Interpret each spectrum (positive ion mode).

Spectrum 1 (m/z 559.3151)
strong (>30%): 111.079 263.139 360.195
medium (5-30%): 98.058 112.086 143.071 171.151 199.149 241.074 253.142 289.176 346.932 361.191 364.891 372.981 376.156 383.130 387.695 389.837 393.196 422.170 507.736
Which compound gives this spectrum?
Low-mass fragments fit 143.071 C7H11O3+, 112.086 C5H10N3+. No formula scored well. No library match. Retention 199 s.

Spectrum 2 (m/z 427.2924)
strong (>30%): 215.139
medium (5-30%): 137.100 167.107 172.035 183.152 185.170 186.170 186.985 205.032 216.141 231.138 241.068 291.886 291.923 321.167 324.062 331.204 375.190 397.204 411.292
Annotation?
Ion formula probably C21H39N4O5+. Estimated probability 0.53. Retention 181 s.
Assigned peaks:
167.107 C10H15O2+
172.035 C5H6N3O4+
215.139 C10H19N2O3+
231.138 C15H19O2+
Chance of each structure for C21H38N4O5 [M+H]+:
CC(C)CC(NC(=O)C(N)C(C)C)C(=O)N1CCCC1C(=O)NC(C(=O)O)C(C)C (9%)
CCC(C)C(N)C(=O)NC(C(=O)N1CCCC1C(=O)NC(C(=O)O)C(C)C)C(C)C (in silico) (5%)
CCC(C)C(NC(=O)C(N)C(C)C)C(=O)N1CCCC1C(=O)NC(C(=O)O)C(C)C (in silico) (3%)
none of these (83%)

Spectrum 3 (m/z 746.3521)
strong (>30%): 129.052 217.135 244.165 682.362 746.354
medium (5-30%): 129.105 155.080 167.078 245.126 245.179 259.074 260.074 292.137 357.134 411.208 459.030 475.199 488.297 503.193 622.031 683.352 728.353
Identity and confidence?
Ion C35H52N7O9S+, likely [M+H]+ of C35H51N7O9S; structure open. Likely class: Polypeptides. This scan alone may not settle the call. Estimated probability 0.85. Retention 168 s.
Assigned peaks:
155.080 C7H11N2O2+
244.165 C11H22N3O3+
245.179 C11H25N4S+
683.352 C35H49N5O9+•
746.354 C35H52N7O9S+ precursor
Chance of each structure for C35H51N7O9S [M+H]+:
CS(=O)CCC(NC(=O)C1CCC(=O)N1)C(=O)N1CCCC1C(=O)NC(Cc1ccccc1)C(=O)N1CCCC1C(=O)NC(CCCCN)C(=O)O (in silico) (16%)
none of these (84%)

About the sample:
MS platform: maXis
Method: maXis Q-TOF, C18, positive ESI
Run type: blank
Title: 3DAtta texana fungus garden
Accession: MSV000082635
